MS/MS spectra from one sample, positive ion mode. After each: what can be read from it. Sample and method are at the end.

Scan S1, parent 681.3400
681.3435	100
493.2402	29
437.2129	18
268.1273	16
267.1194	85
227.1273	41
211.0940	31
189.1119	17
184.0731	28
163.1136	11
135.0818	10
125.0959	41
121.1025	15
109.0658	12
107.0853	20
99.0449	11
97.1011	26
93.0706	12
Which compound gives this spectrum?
Fragments with one fitting formula: 109.0658 C7H9O+, 107.0853 C8H11+, 99.0449 C5H7O2+, 97.1011 C7H13+, 93.0706 C7H9+. Formula: undetermined. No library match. Observed at 4.8 min.

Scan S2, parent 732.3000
447.3461	2
327.1588	2
247.0596	3
227.1270	2
203.1066	4	C13H15O2+
189.0908	3
178.0578	11
177.0545	100	C10H9O3+
175.0751	1
163.0750	2
151.0752	3
149.0597	2
146.0317	3
145.0284	34	C9H5O2+
137.0597	16	C8H9O2+
133.0647	2
125.0961	2
117.0333	3
Which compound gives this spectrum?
[M+NH4]+ of C40H42O12; best candidate, uncertain: COc1cc(C=CC(=O)OCC(Cc2ccc(O)c(OC)c2)C(COC(=O)C=Cc2ccc(O)c(OC)c2)Cc2ccc(O)c(OC)c2)ccc1O. Class: Dibenzylbutane lignans. Observed at 4.8 min.
Structure candidates for C40H42O12 [M+NH4]+, most likely first: COc1cc(C=CC(=O)OCC(Cc2ccc(O)c(OC)c2)C(COC(=O)C=Cc2ccc(O)c(OC)c2)Cc2ccc(O)c(OC)c2)ccc1O, p=0.64; COc1ccc(C=CC(=O)OCC(Cc2ccc(O)c(OC)c2)C(COC(=O)C=Cc2ccc(O)c(OC)c2)Cc2ccc(O)c(OC)c2)cc1O, p=0.07; other, p=0.29

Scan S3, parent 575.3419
415.2322	18	C21H35O8+
387.2372	38	C20H35O7+
369.2267	30	C20H33O6+
245.1377	22	C12H21O5+
228.1308	12
227.1274	81	C12H19O4+
189.1120	89	C9H17O4+
171.1013	19	C9H15O3+
153.0908	16	C9H13O2+
143.1067	13	C8H15O2+
125.0961	100
107.0854	23	C8H11+
97.1011	68	C7H13+
83.0855	23	C6H11+
81.0699	11	C6H9+
79.0542	10	C6H7+
67.0544	12	C5H7+
55.0546	16	C4H7+
What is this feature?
Tentative composition C29H51O11+. Observed at 4.7 min.

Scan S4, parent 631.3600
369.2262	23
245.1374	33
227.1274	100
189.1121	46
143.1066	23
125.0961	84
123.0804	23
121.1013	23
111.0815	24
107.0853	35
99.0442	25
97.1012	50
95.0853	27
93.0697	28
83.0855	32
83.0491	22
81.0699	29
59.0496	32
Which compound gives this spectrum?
Fragments with one fitting formula: 121.1013 C9H13+, 111.0815 C7H11O+, 107.0853 C8H11+, 97.1012 C7H13+, 95.0853 C7H11+, 93.0697 C7H9+, 83.0855 C6H11+, 81.0699 C6H9+, 59.0496 C3H7O+. Ranked ion formulas (unconfirmed): C39H51O7+, score 0.16. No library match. Observed at 4.7 min.

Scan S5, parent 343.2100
227.1272	24	C12H19O4+
189.1121	88	C9H17O4+
163.1116	22	C11H15O+
155.1065	61	C9H15O2+
151.0753	30	C9H11O2+
137.0961	50	C9H13O+
125.0960	62
121.1011	21	C9H13+
119.0856	21	C9H11+
109.1011	100	C8H13+
107.0854	22	C8H11+
99.0803	47	C6H11O+
97.1011	39	C7H13+
95.0854	82	C7H11+
93.0698	31	C7H9+
81.0699	25	C6H9+
71.0857	40	C5H11+
67.0545	33	C5H7+
What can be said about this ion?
Likely formula C18H30O6 ([M+H]+, ion C18H31O6+). Observed at 4.8 min.

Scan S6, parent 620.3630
585.3260	7	C30H49O11+
567.3151	7	C30H47O10+
416.2355	12
415.2320	47	C21H35O8+
398.2251	10
397.2214	35	C21H33O7+
379.2112	6
245.1374	11	C12H21O5+
228.1304	15
227.1273	100	C12H19O4+
189.1119	50	C9H17O4+
171.1013	14	C9H15O3+
153.0908	16	C9H13O2+
135.0805	6
125.0960	54
107.0853	10	C8H11+
97.1010	36	C7H13+
83.0855	9	C6H11+
Annotation?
Tentative composition C30H54NO12+. Observed at 4.8 min.

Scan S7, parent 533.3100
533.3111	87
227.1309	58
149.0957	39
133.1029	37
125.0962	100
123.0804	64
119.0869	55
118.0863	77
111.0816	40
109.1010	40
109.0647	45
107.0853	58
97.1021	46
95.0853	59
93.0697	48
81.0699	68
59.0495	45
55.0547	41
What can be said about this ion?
Fragments with one fitting formula: 118.0863 C5H12NO2+, 111.0816 C7H11O+, 109.1010 C8H13+, 107.0853 C8H11+, 97.1021 C7H13+, 95.0853 C7H11+, 93.0697 C7H9+, 81.0699 C6H9+, 59.0495 C3H7O+, 55.0547 C4H7+. Formula: undetermined. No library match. Observed at 4.8 min.

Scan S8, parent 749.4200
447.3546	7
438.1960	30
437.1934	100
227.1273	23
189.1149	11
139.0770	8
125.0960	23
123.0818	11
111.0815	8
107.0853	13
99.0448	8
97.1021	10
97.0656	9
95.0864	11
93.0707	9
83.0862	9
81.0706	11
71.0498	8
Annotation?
Fragments with one fitting formula: 111.0815 C7H11O+, 107.0853 C8H11+, 99.0448 C5H7O2+, 97.1021 C7H13+, 97.0656 C6H9O+, 95.0864 C7H11+, 93.0707 C7H9+, 83.0862 C6H11+, 81.0706 C6H9+. Formula: undetermined. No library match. Observed at 4.8 min.

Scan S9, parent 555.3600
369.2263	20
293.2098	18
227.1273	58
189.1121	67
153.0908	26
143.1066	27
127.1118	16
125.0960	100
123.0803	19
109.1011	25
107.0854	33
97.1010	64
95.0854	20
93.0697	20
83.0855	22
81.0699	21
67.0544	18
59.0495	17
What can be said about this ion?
Fragments with one fitting formula: 109.1011 C8H13+, 107.0854 C8H11+, 97.1010 C7H13+, 95.0854 C7H11+, 93.0697 C7H9+, 83.0855 C6H11+, 81.0699 C6H9+, 67.0544 C5H7+, 59.0495 C3H7O+. Formula: undetermined. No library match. Observed at 4.7 min.

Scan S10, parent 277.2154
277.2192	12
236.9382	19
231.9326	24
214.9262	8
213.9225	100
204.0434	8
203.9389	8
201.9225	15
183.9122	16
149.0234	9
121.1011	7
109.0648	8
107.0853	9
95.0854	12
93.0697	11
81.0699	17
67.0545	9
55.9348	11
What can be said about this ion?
Ion formula C18H29O2+; adduct and structure open. Some main peaks are unassigned, so the spectrum may be mixed. Observed at 4.7 min.

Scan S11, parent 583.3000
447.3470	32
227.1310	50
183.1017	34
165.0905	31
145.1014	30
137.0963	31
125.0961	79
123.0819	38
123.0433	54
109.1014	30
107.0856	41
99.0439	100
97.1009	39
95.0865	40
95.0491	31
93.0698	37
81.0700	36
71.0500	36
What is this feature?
Fragments with one fitting formula: 145.1014 C11H13+, 109.1014 C8H13+, 107.0856 C8H11+, 97.1009 C7H13+, 95.0865 C7H11+, 93.0698 C7H9+, 81.0700 C6H9+, 71.0500 C4H7O+. Formula: undetermined. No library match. Observed at 4.8 min.

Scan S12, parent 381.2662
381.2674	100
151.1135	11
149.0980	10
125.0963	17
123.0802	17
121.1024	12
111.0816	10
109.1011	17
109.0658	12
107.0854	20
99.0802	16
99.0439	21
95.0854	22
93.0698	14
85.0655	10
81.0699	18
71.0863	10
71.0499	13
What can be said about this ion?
Fragments with one fitting formula: 121.1024 C9H13+, 111.0816 C7H11O+, 109.1011 C8H13+, 109.0658 C7H9O+, 107.0854 C8H11+, 95.0854 C7H11+, 93.0698 C7H9+, 85.0655 C5H9O+, 81.0699 C6H9+, 71.0863 C5H11+, 71.0499 C4H7O+. Ranked ion formulas (unconfirmed): C19H41O5S+, score 0.22. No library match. Observed at 4.7 min.

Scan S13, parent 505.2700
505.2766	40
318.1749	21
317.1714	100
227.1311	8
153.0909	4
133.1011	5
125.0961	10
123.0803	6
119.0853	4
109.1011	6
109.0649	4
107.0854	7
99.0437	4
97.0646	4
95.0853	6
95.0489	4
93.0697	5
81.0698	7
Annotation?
Fragments with one fitting formula: 109.1011 C8H13+, 107.0854 C8H11+, 95.0853 C7H11+, 93.0697 C7H9+, 81.0698 C6H9+. Formula: undetermined. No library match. Observed at 4.7 min.

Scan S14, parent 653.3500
465.2536	41
267.1193	66	C12H20NaO5+
227.1310	73
165.0930	36
149.0979	37
125.0960	100
123.0819	37
109.1023	42	C8H13+
109.0660	33	C7H9O+
107.0854	68	C8H11+
99.0448	35	C5H7O2+
97.1020	43	C7H13+
95.0863	35	C7H11+
93.0707	42	C7H9+
83.0864	39	C6H11+
81.0707	40	C6H9+
59.0499	35	C3H7O+
55.0551	32	C4H7+
Which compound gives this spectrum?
Likely formula C32H54O12 ([M+Na]+, ion C32H54NaO12+). This ion alone may not settle the call. Observed at 4.7 min.

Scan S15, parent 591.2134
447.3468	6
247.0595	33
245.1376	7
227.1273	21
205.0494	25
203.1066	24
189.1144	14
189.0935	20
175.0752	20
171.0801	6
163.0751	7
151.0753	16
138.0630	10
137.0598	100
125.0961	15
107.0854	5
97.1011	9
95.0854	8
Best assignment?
Fragments with one fitting formula: 107.0854 C8H11+, 97.1011 C7H13+, 95.0854 C7H11+. Formula: undetermined. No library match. Observed at 4.8 min.

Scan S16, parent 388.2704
355.2169	12
353.2377	15
183.1015	34	C10H15O3+
167.1091	16
165.0932	11
125.0961	19
111.0816	28	C7H11O+
109.1023	12	C8H13+
107.0854	16	C8H11+
99.0813	12	C6H11O+
95.0855	18	C7H11+
93.0697	100	C7H9+
91.0540	19	C7H7+
85.0647	14	C5H9O+
83.0862	11	C6H11+
81.0698	20	C6H9+
59.0495	45	C3H7O+
55.0549	11	C4H7+
Best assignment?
Likely formula C20H34O6 ([M+NH4]+, ion C20H38NO6+). Observed at 4.8 min.

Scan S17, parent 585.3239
397.2218	37	C21H33O7+
245.1373	19	C12H21O5+
227.1274	76	C12H19O4+
189.1121	77	C9H17O4+
171.1015	16	C9H15O3+
153.0908	45	C9H13O2+
137.0962	15	C9H13O+
135.0804	16
125.0961	100
109.1010	17	C8H13+
107.0854	30	C8H11+
97.1010	74	C7H13+
95.0854	15	C7H11+
93.0697	15	C7H9+
83.0854	24	C6H11+
81.0698	19	C6H9+
67.0544	16	C5H7+
55.0546	19	C4H7+
Best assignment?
Tentative composition C30H49O11+. Observed at 4.8 min.

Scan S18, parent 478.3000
447.3481	26
443.2724	43
437.1941	62
273.1732	32
245.1376	73	C12H21O5+
227.1273	65	C12H19O4+
189.1145	53
135.0808	29
125.0960	100
123.0802	27
119.0853	27	C9H11+
109.1010	30	C8H13+
107.0854	45	C8H11+
99.0439	39	C5H7O2+
97.1010	45	C7H13+
95.0855	31	C7H11+
93.0698	32	C7H9+
85.0656	25	C5H9O+
Best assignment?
Tentative composition C23H44NO9+. Observed at 4.8 min.

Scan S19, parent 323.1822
287.1640	44	C18H23O3+
277.1444	59	C16H21O4+
221.1172	49	C13H17O3+
155.0313	100
153.0914	47	C9H13O2+
125.0961	44
123.1167	68	C9H15+
109.1022	51	C8H13+
107.0864	37	C8H11+
99.0803	34	C6H11O+
97.1012	30	C7H13+
95.0853	62	C7H11+
93.0698	46	C7H9+
85.0647	54	C5H9O+
81.0699	59	C6H9+
71.0857	33	C5H11+
67.0544	31	C5H7+
57.0703	52	C4H9+
Best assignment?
Tentative composition C18H27O5+. This ion alone may not settle the call. Observed at 4.8 min.

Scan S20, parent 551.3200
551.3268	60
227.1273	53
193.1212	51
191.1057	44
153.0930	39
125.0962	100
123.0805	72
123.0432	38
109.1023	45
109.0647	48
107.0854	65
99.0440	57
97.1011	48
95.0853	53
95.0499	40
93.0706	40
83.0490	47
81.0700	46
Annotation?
Fragments with one fitting formula: 109.1023 C8H13+, 107.0854 C8H11+, 97.1011 C7H13+, 95.0853 C7H11+, 95.0499 C6H7O+, 93.0706 C7H9+, 81.0700 C6H9+. Formula: undetermined. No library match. Observed at 4.8 min.

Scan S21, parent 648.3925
447.3483	16	C28H47O4+
369.2343	21
227.1274	100	C12H19O4+
191.1066	22	C12H15O2+
189.1121	52	C9H17O4+
181.1221	21	C11H17O2+
163.1137	19
153.0928	15
143.1070	17	C8H15O2+
125.0960	74
109.1013	19	C8H13+
107.0854	26	C8H11+
97.1011	41	C7H13+
95.0855	21	C7H11+
93.0708	18	C7H9+
81.0698	18	C6H9+
67.0545	17	C5H7+
59.0494	17	C3H7O+
What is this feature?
Tentative composition C32H58NO12+. Observed at 4.8 min.

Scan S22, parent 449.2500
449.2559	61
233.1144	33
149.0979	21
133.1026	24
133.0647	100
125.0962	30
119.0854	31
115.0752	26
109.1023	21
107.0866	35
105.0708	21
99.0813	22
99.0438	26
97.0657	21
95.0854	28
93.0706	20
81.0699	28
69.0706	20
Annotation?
Fragments with one fitting formula: 119.0854 C9H11+, 109.1023 C8H13+, 107.0866 C8H11+, 105.0708 C8H9+, 99.0813 C6H11O+, 97.0657 C6H9O+, 95.0854 C7H11+, 93.0706 C7H9+, 81.0699 C6H9+, 69.0706 C5H9+. Formula: undetermined. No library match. Observed at 4.8 min.

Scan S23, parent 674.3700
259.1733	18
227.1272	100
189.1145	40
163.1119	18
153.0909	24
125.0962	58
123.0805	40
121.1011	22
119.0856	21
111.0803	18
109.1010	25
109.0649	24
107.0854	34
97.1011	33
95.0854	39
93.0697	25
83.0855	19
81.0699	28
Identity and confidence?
Fragments with one fitting formula: 121.1011 C9H13+, 119.0856 C9H11+, 109.1010 C8H13+, 107.0854 C8H11+, 97.1011 C7H13+, 95.0854 C7H11+, 93.0697 C7H9+, 83.0855 C6H11+, 81.0699 C6H9+. Formula: undetermined. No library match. Observed at 4.7 min.

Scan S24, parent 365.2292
365.2301	100	C21H33O5+ (precursor)
211.0944	29
201.1515	12
180.9895	45
149.0978	11
125.0962	15
111.0804	16	C7H11O+
109.1010	15	C8H13+
107.0853	15	C8H11+
99.0813	13	C6H11O+
99.0448	13	C5H7O2+
95.0863	14	C7H11+
93.0707	12	C7H9+
85.0654	12	C5H9O+
83.0864	11	C6H11+
81.0706	12	C6H9+
71.0863	12	C5H11+
69.0706	12	C5H9+
Which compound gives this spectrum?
Tentative composition C21H33O5+. This scan alone may not settle the call. Observed at 4.7 min.

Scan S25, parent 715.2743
447.3469	2
353.1006	2
327.1574	2
247.0594	5	C13H11O5+
205.0494	2
203.1066	9	C13H15O2+
189.0909	6	C12H13O2+
178.0579	12
177.0545	100	C10H9O3+
175.0753	3
163.0751	5	C10H11O2+
151.0751	6	C9H11O2+
146.0318	4
145.0284	41	C9H5O2+
138.0630	2
137.0597	32	C8H9O2+
133.0648	3
117.0333	4
Best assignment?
Tentative composition C40H43O12+. Class: Dibenzylbutane lignans. Observed at 4.8 min.

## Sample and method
Organism or sample type: Homo sapiens
MS platform: Q Exactive
Study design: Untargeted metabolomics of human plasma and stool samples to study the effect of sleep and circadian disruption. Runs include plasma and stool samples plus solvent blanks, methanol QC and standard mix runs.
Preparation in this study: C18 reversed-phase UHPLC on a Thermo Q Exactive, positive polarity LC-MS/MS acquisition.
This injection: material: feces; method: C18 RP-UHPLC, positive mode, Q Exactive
Title: ONR HumanStudy
